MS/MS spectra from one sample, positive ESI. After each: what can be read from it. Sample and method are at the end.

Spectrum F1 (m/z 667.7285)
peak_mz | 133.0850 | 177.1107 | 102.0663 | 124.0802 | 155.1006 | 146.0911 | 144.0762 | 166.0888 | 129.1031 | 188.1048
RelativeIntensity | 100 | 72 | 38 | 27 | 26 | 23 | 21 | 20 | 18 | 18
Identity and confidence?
Small ions: 146.0911 C5H12N3O2+, 129.1031 C6H13N2O+. Formula: undetermined. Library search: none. RT = 5.7 min

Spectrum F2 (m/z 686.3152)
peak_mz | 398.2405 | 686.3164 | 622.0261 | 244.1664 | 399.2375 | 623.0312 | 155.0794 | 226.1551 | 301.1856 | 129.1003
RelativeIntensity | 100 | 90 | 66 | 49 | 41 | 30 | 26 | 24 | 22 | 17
ion | - | precursor | - | - | - | - | - | C11H20N3O2+ | C13H25N4O4+ | -
What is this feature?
Likely formula C29H47N7O10S ([M+H]+, ion C29H48N7O10S+). This scan alone may not settle the call. (p = 0.86). RT = 2.4 min.
Ranked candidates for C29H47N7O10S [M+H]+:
CSCCC(NC(C)=O)C(=O)NC(CC(=O)O)C(=O)N1CCCC1C(=O)NCC(=O)N1CCCC1C(=O)NC(CCCCN)C(=O)O (in silico): 0.17
something else: 0.83

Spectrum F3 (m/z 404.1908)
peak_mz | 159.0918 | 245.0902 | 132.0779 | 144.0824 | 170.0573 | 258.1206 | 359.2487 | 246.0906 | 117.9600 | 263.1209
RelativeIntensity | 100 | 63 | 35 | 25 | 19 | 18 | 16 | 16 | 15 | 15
ion | C10H11N2+ | C13H13N2O3+ | - | - | - | - | - | - | - | -
Which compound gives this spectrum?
Tentative composition C19H26N5O5+. (p = 0.58). RT = 2.2 min.
Ranked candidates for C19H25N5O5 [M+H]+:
CC(NC(=O)C(N)Cc1c[nH]c2ccccc12)C(=O)NC(CCC(N)=O)C(=O)O: 0.07
CC(NC(=O)C(CCC(N)=O)NC(=O)C(N)Cc1c[nH]c2ccccc12)C(=O)O: 0.06
CC(NC(=O)C(N)Cc1c[nH]c2ccccc12)C(=O)NC(C)C(=O)NCC(=O)O (in silico): 0.05
something else: 0.82

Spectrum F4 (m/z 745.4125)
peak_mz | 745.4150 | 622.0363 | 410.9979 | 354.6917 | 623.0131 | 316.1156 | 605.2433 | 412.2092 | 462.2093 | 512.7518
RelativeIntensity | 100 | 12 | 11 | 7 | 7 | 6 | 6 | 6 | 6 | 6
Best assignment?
Tentative composition C32H66NaO17+. Another ion of the same compound would help confirm this. RT = 4.3 min

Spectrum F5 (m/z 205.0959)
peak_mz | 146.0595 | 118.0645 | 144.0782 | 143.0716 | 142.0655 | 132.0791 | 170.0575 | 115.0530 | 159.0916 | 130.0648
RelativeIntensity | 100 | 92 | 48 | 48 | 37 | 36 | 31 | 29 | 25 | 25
ion | C9H8NO+ loss of C2H5NO | C8H8N+ (*c1c[nH]c2ccccc12) | - | - | C10H8N+ loss of CH5NO2 | C9H10N+ (*Cc1c[nH]c2ccccc12) | - | C9H7+ loss of C2H6N2O2 | C10H11N2+ tryptophan immonium | C9H8N+ indolylmethyl (quinolinium)
Annotation?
Likely Tryptophan, NC(Cc1c[nH]c2ccccc12)C(=O)O (C11H12N2O2, [M+H]+). Likely class: Indoles and derivatives. (p = 0.70). RT = 1.0 min.
Ranked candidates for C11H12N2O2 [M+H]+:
Tryptophan, NC(Cc1c[nH]c2ccccc12)C(=O)O: 0.70
something else: 0.30

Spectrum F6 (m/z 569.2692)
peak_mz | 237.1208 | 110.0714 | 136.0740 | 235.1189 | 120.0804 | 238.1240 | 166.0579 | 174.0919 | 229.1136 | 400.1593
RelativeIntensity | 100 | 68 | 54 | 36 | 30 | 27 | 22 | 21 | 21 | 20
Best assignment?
Small ions: 120.0804 C8H10N+. Formula: undetermined. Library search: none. RT = 4.6 min

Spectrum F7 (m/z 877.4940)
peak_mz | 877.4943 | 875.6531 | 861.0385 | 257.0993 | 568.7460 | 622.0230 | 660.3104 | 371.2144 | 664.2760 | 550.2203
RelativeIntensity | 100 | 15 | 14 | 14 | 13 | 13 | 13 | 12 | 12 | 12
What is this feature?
Tentative composition C38H78NaO20+. Another ion of the same compound would help confirm this. Some main peaks are unassigned, so the spectrum may be mixed. RT = 4.5 min

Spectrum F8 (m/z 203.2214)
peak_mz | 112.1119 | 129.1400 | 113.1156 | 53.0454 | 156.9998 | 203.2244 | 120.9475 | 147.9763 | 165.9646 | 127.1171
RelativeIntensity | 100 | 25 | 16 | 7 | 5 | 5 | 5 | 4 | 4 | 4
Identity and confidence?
Tentative composition C10H27N4+. Some main peaks are unassigned, so the spectrum may be mixed. RT = 0.2 min

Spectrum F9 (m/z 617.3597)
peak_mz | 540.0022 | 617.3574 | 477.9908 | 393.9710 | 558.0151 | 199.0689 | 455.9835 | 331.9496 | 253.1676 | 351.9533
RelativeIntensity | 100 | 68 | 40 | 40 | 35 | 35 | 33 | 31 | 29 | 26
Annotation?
Tentative composition C26H49N8O9+. This scan alone may not settle the call. Some main peaks are unassigned, so the spectrum may be mixed. RT = 3.2 min

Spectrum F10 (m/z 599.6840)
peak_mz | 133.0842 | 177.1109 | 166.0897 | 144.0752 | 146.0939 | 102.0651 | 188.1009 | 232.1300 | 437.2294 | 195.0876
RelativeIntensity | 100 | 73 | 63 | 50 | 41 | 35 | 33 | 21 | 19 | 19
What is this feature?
Small ions: 144.0752 C5H10N3O2+, 102.0651 C3H8N3O+. Formula: undetermined. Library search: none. RT = 5.5 min

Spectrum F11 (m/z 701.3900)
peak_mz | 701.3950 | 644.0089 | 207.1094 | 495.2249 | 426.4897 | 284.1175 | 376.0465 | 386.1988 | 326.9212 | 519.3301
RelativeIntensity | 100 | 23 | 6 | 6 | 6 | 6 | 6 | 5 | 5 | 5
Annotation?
Tentative composition C30H62NaO16+. Another ion of the same compound would help confirm this. RT = 4.2 min

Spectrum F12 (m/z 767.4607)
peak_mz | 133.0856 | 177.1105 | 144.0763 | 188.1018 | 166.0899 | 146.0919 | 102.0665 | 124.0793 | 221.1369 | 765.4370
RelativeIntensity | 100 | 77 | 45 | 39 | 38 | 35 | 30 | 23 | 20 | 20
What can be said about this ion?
[M+H]+ of C34H70O18; best candidate, uncertain: HO-PEG17-OH, OCCOCCOCCOCCOCCOCCOCCOCCOCCOCCOCCOCCOCCOCCOCCOCCOCCO. RT = 6.4 min

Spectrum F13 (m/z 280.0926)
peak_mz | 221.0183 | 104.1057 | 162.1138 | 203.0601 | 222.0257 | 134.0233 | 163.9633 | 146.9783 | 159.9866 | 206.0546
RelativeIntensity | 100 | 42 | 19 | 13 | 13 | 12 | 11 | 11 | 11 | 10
ion | C5H11NaO6P+ loss of C3H9N | C5H14NO+ | - | - | - | - | - | - | - | C5H14NNaO4P+ loss of C3H6O2
Annotation?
[M+Na]+ of C8H20NO6P; best candidate, uncertain: Glycero-3-phosphocholine, C[N+](C)(C)CCOP(=O)([O-])OCC(O)CO. (p = 0.58). RT = 0.3 min.
Ranked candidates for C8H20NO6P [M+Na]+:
Glycero-3-phosphocholine, C[N+](C)(C)CCOP(=O)([O-])OCC(O)CO: 0.58
something else: 0.42

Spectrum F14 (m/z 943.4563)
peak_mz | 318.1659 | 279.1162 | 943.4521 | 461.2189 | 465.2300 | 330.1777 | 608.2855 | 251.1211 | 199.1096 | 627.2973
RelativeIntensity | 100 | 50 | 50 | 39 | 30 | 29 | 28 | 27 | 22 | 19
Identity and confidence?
Tentative composition C45H67N8O12S+. (p = 0.62). RT = 5.2 min

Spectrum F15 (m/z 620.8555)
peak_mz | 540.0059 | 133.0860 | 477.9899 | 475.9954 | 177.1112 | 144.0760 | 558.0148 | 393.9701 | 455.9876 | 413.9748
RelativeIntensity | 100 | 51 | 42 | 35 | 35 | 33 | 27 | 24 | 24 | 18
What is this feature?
Reads as inorganic or metal-containing ion. This scan alone may not settle the call. (p = 0.78). RT = 5.9 min

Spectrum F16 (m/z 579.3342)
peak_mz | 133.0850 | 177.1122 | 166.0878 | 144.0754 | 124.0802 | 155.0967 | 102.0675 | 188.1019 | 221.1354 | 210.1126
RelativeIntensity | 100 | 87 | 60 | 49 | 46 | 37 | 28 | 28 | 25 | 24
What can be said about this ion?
Small ions: 144.0754 C5H10N3O2+. Formula: undetermined. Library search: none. RT = 5.5 min

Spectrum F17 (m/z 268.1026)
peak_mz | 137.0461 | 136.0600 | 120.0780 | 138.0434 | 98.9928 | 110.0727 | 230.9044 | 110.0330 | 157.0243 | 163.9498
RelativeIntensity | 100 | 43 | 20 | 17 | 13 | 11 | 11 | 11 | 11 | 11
ion | C5H5N4O+ | - | - | - | - | - | - | - | C5H5N2O4+ | -
What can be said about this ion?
Tentative composition C10H14N5O4+. (p = 0.59). RT = 0.5 min

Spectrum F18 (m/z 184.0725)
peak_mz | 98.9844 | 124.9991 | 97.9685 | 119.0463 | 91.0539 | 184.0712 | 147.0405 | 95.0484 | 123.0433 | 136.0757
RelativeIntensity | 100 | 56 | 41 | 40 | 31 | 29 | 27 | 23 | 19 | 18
ion | H4O4P+ loss of C5H11N | C2H6O4P+ loss of C3H9N | - | - | - | precursor | - | - | - | -
What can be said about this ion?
The ion is C5H15NO4P+. This scan alone may not settle the call. (p = 0.97). RT = 0.4 min

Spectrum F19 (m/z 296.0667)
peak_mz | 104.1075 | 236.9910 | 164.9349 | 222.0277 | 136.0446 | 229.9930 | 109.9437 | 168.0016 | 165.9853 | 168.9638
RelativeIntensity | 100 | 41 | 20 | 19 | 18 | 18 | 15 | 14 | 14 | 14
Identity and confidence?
Small ions: 104.1075 C5H14NO+. Formula: undetermined. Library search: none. RT = 0.3 min

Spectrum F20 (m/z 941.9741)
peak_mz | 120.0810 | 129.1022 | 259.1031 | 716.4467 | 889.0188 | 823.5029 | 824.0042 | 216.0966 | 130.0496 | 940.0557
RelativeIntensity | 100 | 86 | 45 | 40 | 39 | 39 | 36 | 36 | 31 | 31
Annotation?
Small ions: 130.0496 C5H8NO3+, 120.0810 C8H10N+. Formula: undetermined. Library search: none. RT = 6.9 min

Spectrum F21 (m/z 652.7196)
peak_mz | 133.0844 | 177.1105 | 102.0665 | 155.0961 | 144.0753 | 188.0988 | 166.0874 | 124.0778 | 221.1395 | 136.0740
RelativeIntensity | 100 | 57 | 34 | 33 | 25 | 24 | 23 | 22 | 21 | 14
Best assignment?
Small ions: 144.0753 C5H10N3O2+. Formula: undetermined. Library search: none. RT = 5.6 min

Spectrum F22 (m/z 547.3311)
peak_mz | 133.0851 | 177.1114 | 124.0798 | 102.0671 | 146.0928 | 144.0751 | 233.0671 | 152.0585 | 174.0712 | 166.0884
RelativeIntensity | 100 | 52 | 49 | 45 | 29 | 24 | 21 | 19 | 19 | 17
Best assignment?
[M+H]+ of C24H50O13; best candidate, uncertain: dodecaethylene glycol, OCCOCCOCCOCCOCCOCCOCCOCCOCCOCCOCCOCCO. Some main peaks are unassigned, so the spectrum may be mixed. RT = 6.4 min

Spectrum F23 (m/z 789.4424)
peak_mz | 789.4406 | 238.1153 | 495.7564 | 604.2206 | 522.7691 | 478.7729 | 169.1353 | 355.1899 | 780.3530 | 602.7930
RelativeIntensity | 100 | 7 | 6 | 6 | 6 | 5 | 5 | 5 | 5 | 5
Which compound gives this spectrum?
Tentative composition C34H70NaO18+. Another ion of the same compound would help confirm this. RT = 4.4 min

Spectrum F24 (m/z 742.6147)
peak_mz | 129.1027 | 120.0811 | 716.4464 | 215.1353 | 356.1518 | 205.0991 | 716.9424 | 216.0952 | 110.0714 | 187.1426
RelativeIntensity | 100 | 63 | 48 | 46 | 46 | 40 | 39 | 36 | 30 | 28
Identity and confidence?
Small ions: 129.1027 C6H13N2O+, 120.0811 C8H10N+. Formula: undetermined. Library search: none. RT = 6.9 min

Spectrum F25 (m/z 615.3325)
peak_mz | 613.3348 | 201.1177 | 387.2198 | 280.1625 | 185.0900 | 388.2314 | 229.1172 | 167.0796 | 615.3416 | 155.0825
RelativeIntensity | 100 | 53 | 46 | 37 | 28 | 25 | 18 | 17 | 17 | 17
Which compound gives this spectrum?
Likely formula C27H46N6O10 ([M+H]+, ion C27H47N6O10+). Likely class: Polypeptides. This scan alone may not settle the call. (p = 0.90). RT = 4.0 min

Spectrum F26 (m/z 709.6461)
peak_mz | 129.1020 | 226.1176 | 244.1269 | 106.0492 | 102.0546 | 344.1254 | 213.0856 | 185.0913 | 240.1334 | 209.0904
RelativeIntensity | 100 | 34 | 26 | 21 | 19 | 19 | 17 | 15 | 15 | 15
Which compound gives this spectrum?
Small ions: 106.0492 C3H8NO3+, 102.0546 C4H8NO2+. Tentative formulas, best first: C43H85N2O5+ 0.17. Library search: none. RT = 4.0 min

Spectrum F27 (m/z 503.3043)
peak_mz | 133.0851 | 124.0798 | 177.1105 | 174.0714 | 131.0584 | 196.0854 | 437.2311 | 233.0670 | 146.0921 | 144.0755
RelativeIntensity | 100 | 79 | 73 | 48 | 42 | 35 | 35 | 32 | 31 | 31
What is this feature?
Small ions: 144.0755 C5H10N3O2+. Formula: undetermined. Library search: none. RT = 6.4 min

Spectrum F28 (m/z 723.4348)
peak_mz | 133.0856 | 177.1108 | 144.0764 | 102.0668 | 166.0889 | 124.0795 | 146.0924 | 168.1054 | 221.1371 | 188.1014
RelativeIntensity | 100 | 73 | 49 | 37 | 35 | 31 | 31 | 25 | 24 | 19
ion | C6H13O3+ | C8H17O4+ | - | - | - | - | - | - | C10H21O5+ | -
Best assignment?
Likely HO-PEG16-OH, OCCOCCOCCOCCOCCOCCOCCOCCOCCOCCOCCOCCOCCOCCOCCOCCO or a close isomer (C32H66O17, [M+H]+). (p = 0.89). RT = 6.4 min.
Ranked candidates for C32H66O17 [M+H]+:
HO-PEG16-OH, OCCOCCOCCOCCOCCOCCOCCOCCOCCOCCOCCOCCOCCOCCOCCOCCO: 0.44
something else: 0.56

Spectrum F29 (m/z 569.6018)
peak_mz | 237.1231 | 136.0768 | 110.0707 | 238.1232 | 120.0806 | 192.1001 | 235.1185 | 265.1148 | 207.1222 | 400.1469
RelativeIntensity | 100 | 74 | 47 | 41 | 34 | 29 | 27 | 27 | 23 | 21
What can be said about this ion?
Small ions: 120.0806 C8H10N+. Formula: undetermined. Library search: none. RT = 4.5 min

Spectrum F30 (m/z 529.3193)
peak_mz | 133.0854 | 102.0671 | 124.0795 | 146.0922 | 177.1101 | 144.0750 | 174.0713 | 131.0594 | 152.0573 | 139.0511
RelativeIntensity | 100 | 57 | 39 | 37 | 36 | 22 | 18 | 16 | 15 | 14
ion | C6H13O3+ | - | - | - | C8H17O4+ | - | - | - | - | -
What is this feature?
Tentative composition C24H49O12+. Another ion of the same compound would help confirm this. (p = 0.66). RT = 6.3 min

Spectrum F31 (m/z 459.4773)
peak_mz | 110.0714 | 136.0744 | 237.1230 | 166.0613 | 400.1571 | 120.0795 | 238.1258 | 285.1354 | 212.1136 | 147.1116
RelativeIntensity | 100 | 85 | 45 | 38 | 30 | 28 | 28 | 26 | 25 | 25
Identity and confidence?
Small ions: 147.1116 C6H15N2O2+. Formula: undetermined. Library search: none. RT = 4.2 min

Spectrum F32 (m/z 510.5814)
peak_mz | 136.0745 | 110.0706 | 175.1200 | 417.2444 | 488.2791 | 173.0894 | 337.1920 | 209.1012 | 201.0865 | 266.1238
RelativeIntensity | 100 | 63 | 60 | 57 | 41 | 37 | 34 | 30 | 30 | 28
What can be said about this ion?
Formula: undetermined. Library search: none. RT = 3.3 min

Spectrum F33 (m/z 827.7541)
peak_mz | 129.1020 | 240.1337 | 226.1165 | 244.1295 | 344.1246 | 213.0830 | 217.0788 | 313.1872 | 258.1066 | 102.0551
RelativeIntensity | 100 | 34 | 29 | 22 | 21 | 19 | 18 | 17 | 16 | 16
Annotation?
Small ions: 102.0551 C4H8NO2+. Formula: undetermined. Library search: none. RT = 4.0 min

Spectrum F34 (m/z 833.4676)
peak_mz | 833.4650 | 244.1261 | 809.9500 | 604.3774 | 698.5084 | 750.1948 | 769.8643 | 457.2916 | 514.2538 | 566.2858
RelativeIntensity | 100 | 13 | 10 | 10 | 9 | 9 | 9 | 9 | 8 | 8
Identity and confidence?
Tentative composition C36H74NaO19+. Another ion of the same compound would help confirm this. RT = 4.4 min

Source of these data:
Species: Homo sapiens
Acquired on: maXis
Method: aqueous extract, maXis
Material: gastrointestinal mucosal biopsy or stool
Data set: Human dataset
